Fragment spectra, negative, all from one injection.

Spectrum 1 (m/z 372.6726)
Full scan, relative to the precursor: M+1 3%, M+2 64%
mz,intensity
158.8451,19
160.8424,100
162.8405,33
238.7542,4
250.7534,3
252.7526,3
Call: Reads as inorganic or metal-containing ion. A better scan would help confirm this. Retention 5.3 min.

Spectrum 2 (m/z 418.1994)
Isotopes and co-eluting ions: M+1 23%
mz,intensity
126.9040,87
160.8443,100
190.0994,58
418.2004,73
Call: The ion is C22H24N7O2-. A better scan would help confirm this. Much of the strong signal is not assigned to this ion. Retention 5.4 min.

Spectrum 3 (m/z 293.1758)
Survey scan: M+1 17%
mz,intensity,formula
192.1136,9,
220.1466,29,C14H20O2-•
221.1544,100,C14H21O2- (loss of C3H4O2)
222.1583,14,
236.1059,59,C13H16O4-•
Call: Tentatively CC(C)(C)C1=CC(O)(CCC(=O)O)C=C(C(C)(C)C)C1=O or a related isomer (C17H26O4, [M-H]-). Retention 5.4 min.
Structure candidates for C17H26O4 [M-H]-, most likely first: CC(C)(C)C1=CC(O)(CCC(=O)O)C=C(C(C)(C)C)C1=O: 0.44; 2-(3,5-ditert-butyl-4-hydroxyphenoxy)propanoic acid, CC(Oc1cc(C(C)(C)C)c(O)c(C(C)(C)C)c1)C(=O)O: 0.10; not listed: 0.46

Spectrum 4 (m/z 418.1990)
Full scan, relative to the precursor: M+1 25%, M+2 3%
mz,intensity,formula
126.9058,69,
158.8455,25,
160.8417,74,
165.1036,38,C9H13N2O-
190.0979,100,C10H12N3O-
310.1306,34,C16H16N5O2-
418.1981,57,C22H24N7O2- precursor
Call: Ion C22H24N7O2-, likely [M-H]- of C22H25N7O2; structure open. A better scan would help confirm this. Retention 5.4 min.
Structure candidates for C22H25N7O2 [M-H]-, most likely first: Cn1cc(-c2[nH]c3cc(NC(=O)C(N)C4CCCCC4)cc4c3c2C=NNC4=O)cn1: 0.28; not listed: 0.72

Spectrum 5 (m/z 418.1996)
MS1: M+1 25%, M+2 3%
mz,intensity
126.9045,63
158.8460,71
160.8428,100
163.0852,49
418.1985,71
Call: The ion is C22H24N7O2-. A better scan would help confirm this. Much of the strong signal is not assigned to this ion. Retention 5.5 min.

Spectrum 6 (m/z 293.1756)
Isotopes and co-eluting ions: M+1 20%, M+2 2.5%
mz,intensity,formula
192.1172,5,
218.0939,5,
220.1465,62,C14H20O2-•
221.1544,100,C14H21O2- (loss of C3H4O2)
222.1580,20,
236.1052,49,C13H16O4-•
237.1100,14,
Call: Tentatively CC(C)(C)C1=CC(O)(CCC(=O)O)C=C(C(C)(C)C)C1=O or a related isomer (C17H26O4, [M-H]-). Retention 5.5 min.
Structure candidates for C17H26O4 [M-H]-, most likely first: CC(C)(C)C1=CC(O)(CCC(=O)O)C=C(C(C)(C)C)C1=O: 0.44; 2-(3,5-ditert-butyl-4-hydroxyphenoxy)propanoic acid, CC(Oc1cc(C(C)(C)C)c(O)c(C(C)(C)C)c1)C(=O)O: 0.10; not listed: 0.46

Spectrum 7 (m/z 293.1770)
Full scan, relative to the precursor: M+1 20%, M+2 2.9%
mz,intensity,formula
116.8545,4,
192.1154,8,
205.1223,6,
219.0949,5,
220.1478,75,C14H20O2-•
221.1548,100,C14H21O2- (loss of C3H4O2)
222.1600,13,
236.1058,59,C13H16O4-•
237.1077,10,
Call: Tentatively CC(C)(C)C1=CC(O)(CCC(=O)O)C=C(C(C)(C)C)C1=O or a related isomer (C17H26O4, [M-H]-). Retention 5.5 min.
Structure candidates for C17H26O4 [M-H]-, most likely first: CC(C)(C)C1=CC(O)(CCC(=O)O)C=C(C(C)(C)C)C1=O: 0.44; 2-(3,5-ditert-butyl-4-hydroxyphenoxy)propanoic acid, CC(Oc1cc(C(C)(C)C)c(O)c(C(C)(C)C)c1)C(=O)O: 0.10; not listed: 0.46

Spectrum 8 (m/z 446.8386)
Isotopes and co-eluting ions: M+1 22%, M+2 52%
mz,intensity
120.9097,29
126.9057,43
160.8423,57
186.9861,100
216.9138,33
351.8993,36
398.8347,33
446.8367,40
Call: Reads as inorganic or metal-containing ion. A better scan would help confirm this. Retention 5.9 min.

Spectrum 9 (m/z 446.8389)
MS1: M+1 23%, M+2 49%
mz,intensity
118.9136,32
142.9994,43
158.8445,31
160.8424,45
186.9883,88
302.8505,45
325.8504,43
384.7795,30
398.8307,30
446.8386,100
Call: Reads as inorganic or metal-containing ion. A better scan would help confirm this. Retention 6.0 min.

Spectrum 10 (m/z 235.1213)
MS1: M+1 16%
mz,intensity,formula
149.0968,100,
177.0921,82,
218.0933,82,C11H12N3O2- (loss of NH3)
219.0961,73,
Call: Best ion formula, uncertain: C11H15N4O2-. A better scan would help confirm this. Retention 6.3 min.

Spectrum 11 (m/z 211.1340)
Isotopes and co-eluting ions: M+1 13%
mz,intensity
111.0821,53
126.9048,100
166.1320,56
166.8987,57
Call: Best ion formula, uncertain: C12H19O3-. Much of the strong signal is not assigned to this ion. Retention 6.8 min.

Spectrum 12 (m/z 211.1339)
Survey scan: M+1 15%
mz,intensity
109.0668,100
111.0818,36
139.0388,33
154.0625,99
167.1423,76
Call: The ion is C12H19O3-. A better scan would help confirm this. Retention 6.8 min.

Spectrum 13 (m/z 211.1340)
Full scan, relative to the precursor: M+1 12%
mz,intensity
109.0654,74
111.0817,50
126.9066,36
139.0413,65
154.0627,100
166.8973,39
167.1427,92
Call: The ion is C12H19O3-. A better scan would help confirm this. Retention 6.9 min.

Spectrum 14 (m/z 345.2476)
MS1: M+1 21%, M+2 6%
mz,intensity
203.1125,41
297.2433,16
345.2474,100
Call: Best ion formula, uncertain: C19H37O3S-. A better scan would help confirm this. Retention 7.7 min.

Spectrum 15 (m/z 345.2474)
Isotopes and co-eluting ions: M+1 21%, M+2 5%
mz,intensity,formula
171.1013,50,
203.1109,28,C10H19O2S-
297.2448,42,C18H33O3- (loss of CH4S)
345.2455,100,C19H37O3S- precursor
Call: Ion C19H37O3S-, likely [M-H]- of C19H38O3S; structure open. Retention 7.7 min.
Structure candidates for C19H38O3S [M-H]-, most likely first: CCCCCCCCC(O)C(CCCCCCCC(=O)O)SC (in silico): 0.13; CCCCCCCCC(SC)C(O)CCCCCCCC(=O)O (in silico): 0.03; not listed: 0.84

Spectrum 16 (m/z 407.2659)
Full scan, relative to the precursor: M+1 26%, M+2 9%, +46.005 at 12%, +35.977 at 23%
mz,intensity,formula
152.9682,8,C2HO8-
389.2555,100,C20H37O7- (loss of H2O)
390.2570,24,
391.2328,8,C19H35O8- (loss of CH4)
391.2605,7,
407.2664,28,C20H39O8- precursor
Call: Best ion formula, uncertain: C20H39O8-. A better scan would help confirm this. Retention 8.5 min.

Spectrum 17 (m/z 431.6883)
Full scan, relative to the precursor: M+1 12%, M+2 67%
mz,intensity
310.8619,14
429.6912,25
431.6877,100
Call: Reads as inorganic or metal-containing ion. A better scan would help confirm this. Retention 8.5 min.

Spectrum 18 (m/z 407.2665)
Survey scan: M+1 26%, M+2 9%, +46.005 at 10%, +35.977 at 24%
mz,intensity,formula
321.0328,9,
389.2552,100,C20H37O7- (loss of H2O)
390.2559,65,
407.2646,36,C20H39O8- precursor
Call: Best ion formula, uncertain: C20H39O8-. A better scan would help confirm this. Retention 8.5 min.

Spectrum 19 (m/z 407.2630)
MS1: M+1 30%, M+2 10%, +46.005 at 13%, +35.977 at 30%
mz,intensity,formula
152.9683,10,
389.2537,100,C24H37O2S- (loss of H2O)
390.2584,33,
391.2498,7,
407.2637,25,C24H39O3S- precursor
Call: Best ion formula, uncertain: C24H39O3S-. A better scan would help confirm this. Retention 8.6 min.

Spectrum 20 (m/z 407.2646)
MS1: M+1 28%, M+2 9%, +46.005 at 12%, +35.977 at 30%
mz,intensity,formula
389.2538,100,C20H37O7- (loss of H2O)
390.2581,15,
391.2352,6,C19H35O8- (loss of CH4)
407.2664,27,C20H39O8- precursor
Call: Best ion formula, uncertain: C20H39O8-. A better scan would help confirm this. Retention 8.7 min.

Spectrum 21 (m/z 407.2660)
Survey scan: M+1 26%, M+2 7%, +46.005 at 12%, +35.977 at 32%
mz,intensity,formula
152.9683,8,C2HO8-
389.2543,100,C20H37O7- (loss of H2O)
390.2560,36,
391.2332,14,C19H35O8- (loss of CH4)
391.2540,7,
407.2653,28,C20H39O8- precursor
Call: Best ion formula, uncertain: C20H39O8-. A better scan would help confirm this. Retention 8.7 min.

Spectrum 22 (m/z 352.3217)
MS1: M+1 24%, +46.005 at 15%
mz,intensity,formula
141.1232,36,
226.1796,45,
334.3123,100,C22H40NO- (loss of H2O)
335.3125,33,
335.3190,30,
Call: Best ion formula, uncertain: C22H42NO2-. Retention 8.7 min.

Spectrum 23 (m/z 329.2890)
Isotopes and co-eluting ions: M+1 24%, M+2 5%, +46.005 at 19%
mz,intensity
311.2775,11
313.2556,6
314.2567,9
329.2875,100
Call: Best ion formula, uncertain: C20H41OS-. A better scan would help confirm this. Retention 8.7 min.

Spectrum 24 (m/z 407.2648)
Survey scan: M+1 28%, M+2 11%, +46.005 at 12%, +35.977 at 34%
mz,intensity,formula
389.2551,100,C20H37O7- (loss of H2O)
390.2545,42,
391.2304,6,
407.2655,28,C20H39O8- precursor
Call: Best ion formula, uncertain: C20H39O8-. A better scan would help confirm this. Retention 8.7 min.

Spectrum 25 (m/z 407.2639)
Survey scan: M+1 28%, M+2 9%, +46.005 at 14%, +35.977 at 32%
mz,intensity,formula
152.9705,4,
389.2549,100,C20H37O7- (loss of H2O)
390.2563,23,
391.2530,8,
407.2656,28,C20H39O8- precursor
Call: Best ion formula, uncertain: C20H39O8-. A better scan would help confirm this. Retention 8.8 min.

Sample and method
Species: Asparagopsis taxiformis
Mass spectrometer: Bruker timsTOF
Study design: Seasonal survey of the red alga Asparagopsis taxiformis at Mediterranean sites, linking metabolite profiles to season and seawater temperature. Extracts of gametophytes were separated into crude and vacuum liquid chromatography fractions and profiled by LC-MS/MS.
Time: Fall
Material: gametophyte thalli
Sampling year: 2021
Run details: site: Bat galim
Study: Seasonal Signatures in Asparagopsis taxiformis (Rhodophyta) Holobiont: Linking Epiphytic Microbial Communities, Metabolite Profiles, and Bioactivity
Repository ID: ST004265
